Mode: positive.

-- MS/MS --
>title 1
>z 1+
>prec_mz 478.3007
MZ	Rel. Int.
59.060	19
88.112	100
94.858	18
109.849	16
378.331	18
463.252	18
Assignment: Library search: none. Formula: undetermined. Low-mass fragments fit 88.112 C5H14N+, 59.060 C2H7N2+. The spectrum may be mixed. It comes off at 7.8 min. Energy setting: 30.

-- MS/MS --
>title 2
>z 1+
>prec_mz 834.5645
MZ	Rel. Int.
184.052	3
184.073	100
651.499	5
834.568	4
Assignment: Tentative composition C45H82NNaO9P+. Class: Glycerophospholipids. Another ion of the same compound would help confirm this. Estimated probability 0.87. It comes off at 7.8 min. Energy setting: 30.
Peak assignments: 834.568 C45H82NNaO9P+ (precursor) | 651.499 C42H67O5+

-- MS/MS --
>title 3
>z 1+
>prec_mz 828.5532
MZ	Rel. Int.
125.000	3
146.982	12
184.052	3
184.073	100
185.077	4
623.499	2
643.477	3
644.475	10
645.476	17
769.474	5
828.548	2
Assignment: Tentative composition C46H80NNaO8P+. Class: Glycerophospholipids. Estimated probability 0.63. It comes off at 8.1 min. Energy setting: 30.
Peak assignments: 828.548 C46H80NNaO8P+ (precursor) | 769.474 C43H71NaO8P+ (C3H9N lost) | 644.475 C37H68NNaO4P+ | 146.982 C2H5NaO4P+

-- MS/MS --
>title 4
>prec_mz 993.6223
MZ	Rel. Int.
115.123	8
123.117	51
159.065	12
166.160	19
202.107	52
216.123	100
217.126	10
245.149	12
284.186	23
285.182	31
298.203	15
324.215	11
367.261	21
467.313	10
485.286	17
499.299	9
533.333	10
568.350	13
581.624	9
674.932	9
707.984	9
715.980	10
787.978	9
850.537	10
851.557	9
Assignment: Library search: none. Formula: undetermined. Low-mass fragments fit 159.065 C7H11O4+, 123.117 C9H15+, 115.123 C6H15N2+. The spectrum may be mixed. It comes off at 8.1 min. Energy setting: 30.

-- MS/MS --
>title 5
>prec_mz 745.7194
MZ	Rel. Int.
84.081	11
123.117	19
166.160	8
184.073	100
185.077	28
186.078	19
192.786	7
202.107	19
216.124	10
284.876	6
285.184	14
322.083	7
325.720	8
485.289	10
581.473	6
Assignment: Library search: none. Formula: undetermined. Low-mass fragments fit 123.117 C9H15+, 84.081 C5H10N+. The spectrum may be mixed. It comes off at 8.2 min. Energy setting: 30.

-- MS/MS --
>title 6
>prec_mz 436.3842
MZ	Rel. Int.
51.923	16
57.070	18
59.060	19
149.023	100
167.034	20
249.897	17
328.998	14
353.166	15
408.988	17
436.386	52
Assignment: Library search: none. Formula: undetermined. Low-mass fragments fit 59.060 C2H7N2+, 57.070 C4H9+. The spectrum may be mixed. It comes off at 8.2 min. Energy setting: 30.

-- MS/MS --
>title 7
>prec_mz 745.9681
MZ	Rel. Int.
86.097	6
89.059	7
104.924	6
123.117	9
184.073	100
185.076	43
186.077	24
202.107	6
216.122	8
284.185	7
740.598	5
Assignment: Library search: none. Formula: undetermined. Low-mass fragments fit 123.117 C9H15+, 89.059 C4H9O2+, 86.097 C5H12N+. It comes off at 8.2 min. Energy setting: 30.

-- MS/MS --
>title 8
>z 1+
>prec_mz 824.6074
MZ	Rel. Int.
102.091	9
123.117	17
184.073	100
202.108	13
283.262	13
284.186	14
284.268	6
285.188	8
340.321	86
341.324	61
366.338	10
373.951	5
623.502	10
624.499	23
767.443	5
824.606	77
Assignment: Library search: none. Formula: undetermined. Low-mass fragments fit 123.117 C9H15+, 102.091 C5H12NO+. It comes off at 8.3 min. Energy setting: 30.

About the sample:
MS platform: Thermo Orbitrap ID-X Tribrid
Method: positive mode lipidomics, C18
Run type: pooled QC
Sample: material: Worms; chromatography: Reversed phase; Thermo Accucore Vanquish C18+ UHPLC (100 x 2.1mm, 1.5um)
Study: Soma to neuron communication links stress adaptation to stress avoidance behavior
